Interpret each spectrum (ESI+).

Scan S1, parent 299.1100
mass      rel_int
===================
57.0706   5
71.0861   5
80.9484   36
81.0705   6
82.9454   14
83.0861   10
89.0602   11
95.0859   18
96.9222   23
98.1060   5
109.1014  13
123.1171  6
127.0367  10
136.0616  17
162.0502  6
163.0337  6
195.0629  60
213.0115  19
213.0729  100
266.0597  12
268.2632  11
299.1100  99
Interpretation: Ion C12H20NaO7+, likely [M+Na]+ of C12H20O7; structure open. Eluted at 17.4 min.

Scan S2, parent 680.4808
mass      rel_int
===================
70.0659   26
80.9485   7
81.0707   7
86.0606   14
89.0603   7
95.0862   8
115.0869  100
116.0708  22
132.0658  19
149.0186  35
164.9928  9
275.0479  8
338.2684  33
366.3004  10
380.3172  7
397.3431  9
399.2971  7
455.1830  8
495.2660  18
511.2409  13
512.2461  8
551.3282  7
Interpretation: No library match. Formula: undetermined. Low-mass fragments fit 132.0658 C5H10NO3+, 116.0708 C5H10NO2+, 115.0869 C5H11N2O+, 95.0862 C7H11+, 89.0603 C4H9O2+, 86.0606 C4H8NO+, 81.0707 C6H9+, 70.0659 C4H8N+. Commonly read as 70.0659 (proline immonium), though other structures fit. Eluted at 15.9 min.

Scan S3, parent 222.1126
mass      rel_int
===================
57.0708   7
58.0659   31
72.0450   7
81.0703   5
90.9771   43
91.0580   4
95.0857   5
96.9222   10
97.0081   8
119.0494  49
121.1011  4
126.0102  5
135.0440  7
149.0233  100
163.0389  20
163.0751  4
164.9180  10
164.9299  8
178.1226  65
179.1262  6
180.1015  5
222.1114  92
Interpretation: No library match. Formula candidates: C12H16NO3+ 0.63. If right, neutral C12H15NO3, [M+H]+. Assuming C12H16NO3+: main product ions: 180.1015 C10H14NO2+, 178.1226 C11H16NO+, 163.0751 C10H11O2+, 163.0389 C9H7O3+, 149.0233 C8H5O3+, 135.0440 C8H7O2+, 119.0494 C8H7O+, 95.0857 C7H11+, 81.0703 C6H9+, 72.0450 C3H6NO+, 58.0659 C3H8N+, 57.0708 C4H9+. Precursor loses CO2 to 178.1226, C3H9N to 163.0389. Eluted at 15.7 min.

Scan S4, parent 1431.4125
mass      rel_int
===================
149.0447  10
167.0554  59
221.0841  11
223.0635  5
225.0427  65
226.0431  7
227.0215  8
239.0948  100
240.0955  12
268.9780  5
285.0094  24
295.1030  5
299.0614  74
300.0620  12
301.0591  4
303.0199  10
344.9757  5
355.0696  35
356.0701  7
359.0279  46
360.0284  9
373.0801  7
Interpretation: Reads as siloxane background ion. Eluted at 15.3 min.

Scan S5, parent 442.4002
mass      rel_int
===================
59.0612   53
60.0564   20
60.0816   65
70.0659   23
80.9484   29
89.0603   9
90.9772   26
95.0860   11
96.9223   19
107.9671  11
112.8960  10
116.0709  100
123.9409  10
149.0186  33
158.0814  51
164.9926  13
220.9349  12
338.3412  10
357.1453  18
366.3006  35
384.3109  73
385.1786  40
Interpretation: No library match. Formula: undetermined. Low-mass fragments fit 116.0709 C5H10NO2+, 95.0860 C7H11+, 89.0603 C4H9O2+, 70.0659 C4H8N+, 60.0816 C3H10N+, 59.0612 C2H7N2+. Commonly read as 70.0659 (proline immonium), though other structures fit. Eluted at 17.9 min.

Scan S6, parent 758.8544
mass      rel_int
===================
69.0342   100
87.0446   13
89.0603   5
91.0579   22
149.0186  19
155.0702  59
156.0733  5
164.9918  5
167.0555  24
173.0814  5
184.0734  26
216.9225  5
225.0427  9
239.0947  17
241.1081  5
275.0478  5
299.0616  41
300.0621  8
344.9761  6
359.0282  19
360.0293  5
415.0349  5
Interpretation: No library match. Formula: undetermined. Low-mass fragments fit 89.0603 C4H9O2+, 87.0446 C4H7O2+, 69.0342 C4H5O+. Eluted at 19.0 min.

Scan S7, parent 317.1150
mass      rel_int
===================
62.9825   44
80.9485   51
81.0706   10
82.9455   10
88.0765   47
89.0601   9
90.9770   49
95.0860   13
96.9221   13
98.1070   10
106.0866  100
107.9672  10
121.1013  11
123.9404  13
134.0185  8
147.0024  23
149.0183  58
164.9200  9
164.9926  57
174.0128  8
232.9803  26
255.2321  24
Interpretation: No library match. Formula: undetermined. Low-mass fragments fit 121.1013 C9H13+, 106.0866 C4H12NO2+, 95.0860 C7H11+, 89.0601 C4H9O2+, 88.0765 C4H10NO+, 81.0706 C6H9+. Eluted at 18.6 min.

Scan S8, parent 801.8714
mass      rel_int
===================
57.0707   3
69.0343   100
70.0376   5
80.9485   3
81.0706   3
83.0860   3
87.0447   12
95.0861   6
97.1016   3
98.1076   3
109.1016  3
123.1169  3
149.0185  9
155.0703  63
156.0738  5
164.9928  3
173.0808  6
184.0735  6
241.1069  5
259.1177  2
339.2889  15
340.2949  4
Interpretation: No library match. Formula: undetermined. Low-mass fragments fit 95.0861 C7H11+, 87.0447 C4H7O2+, 69.0343 C4H5O+. Eluted at 16.6 min.

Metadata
Species: Mus musculus
Mass spectrometer: Q Exactive Plus
Treatment: imidacloprid
Material: cells
Strain: Neuro-2a
Dataset: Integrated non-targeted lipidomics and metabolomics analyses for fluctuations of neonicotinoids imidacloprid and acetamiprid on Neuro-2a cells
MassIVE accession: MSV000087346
